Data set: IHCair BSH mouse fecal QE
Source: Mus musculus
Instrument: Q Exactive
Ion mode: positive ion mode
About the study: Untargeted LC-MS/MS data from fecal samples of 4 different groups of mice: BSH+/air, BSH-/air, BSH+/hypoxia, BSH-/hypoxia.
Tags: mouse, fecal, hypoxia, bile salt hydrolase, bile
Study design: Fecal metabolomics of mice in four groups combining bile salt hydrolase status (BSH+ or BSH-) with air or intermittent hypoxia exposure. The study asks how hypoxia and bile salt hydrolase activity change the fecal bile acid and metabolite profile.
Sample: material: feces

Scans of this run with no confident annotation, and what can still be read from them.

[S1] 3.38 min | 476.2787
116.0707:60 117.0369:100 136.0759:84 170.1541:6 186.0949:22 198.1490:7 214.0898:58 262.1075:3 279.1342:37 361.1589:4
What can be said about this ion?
Formula candidates: C22H42N3O6S+ 0.14. Small ions: 136.0759 C8H10NO+, 116.0707 C5H10NO2+. Commonly read as 136.0759 (tyrosine immonium), though other structures fit.

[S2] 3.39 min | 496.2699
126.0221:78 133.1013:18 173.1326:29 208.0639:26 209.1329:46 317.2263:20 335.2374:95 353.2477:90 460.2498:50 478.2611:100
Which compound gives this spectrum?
C26H42NO6S+; most likely C26H41NO6S as [M+H]+. No structure assigned.
Peak assignments: 126.0221 C2H8NO3S+; 133.1013 C10H13+; 173.1326 C13H17+; 208.0639 C7H14NO4S+; 209.1329 C16H17+; 317.2263 C24H29+; 335.2374 C24H31O+; 353.2477 C24H33O2+; 478.2611 C26H40NO5S+ loss of H2O
Possible structures for C26H41NO6S [M+H]+ (probability): 16% CC(CCC(=O)NCCS(=O)(=O)O)C1CCC2C3C(O)CC4=CC(=O)CCC4(C)C3CCC12C; 4% CC(CCC(=O)NCCS(=O)(=O)O)C1CCC2C3CCC4CC(=O)CCC4(C)C3=CC(O)C12C (in silico); 80% none of these

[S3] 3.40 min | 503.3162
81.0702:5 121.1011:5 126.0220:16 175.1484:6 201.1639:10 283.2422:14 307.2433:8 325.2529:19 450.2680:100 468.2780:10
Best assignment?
Tentatively CC(CC(=O)NCCS(=O)(=O)O)C1CCC2C3C(O)CC4CC(O)CCC4(C)C3CCC12C (C25H43NO6S, [M+NH4]+).
Peak assignments: 81.0702 C6H9+; 121.1011 C9H13+; 126.0220 C2H8NO3S+; 175.1484 C13H19+; 201.1639 C15H21+; 325.2529 C23H33O+; 450.2680 C25H40NO4S+ loss of 2 H2O + NH3; 468.2780 C25H42NO5S+ loss of H2O + NH3
Possible structures for C25H43NO6S [M+NH4]+ (probability): 60% CC(CC(=O)NCCS(=O)(=O)O)C1CCC2C3C(O)CC4CC(O)CCC4(C)C3CCC12C; 8% CC(CC(=O)NCCS(=O)(=O)O)C1CCC2C1C(C)CC1C2C(O)CC2CC(O)CCC21C; 32% none of these
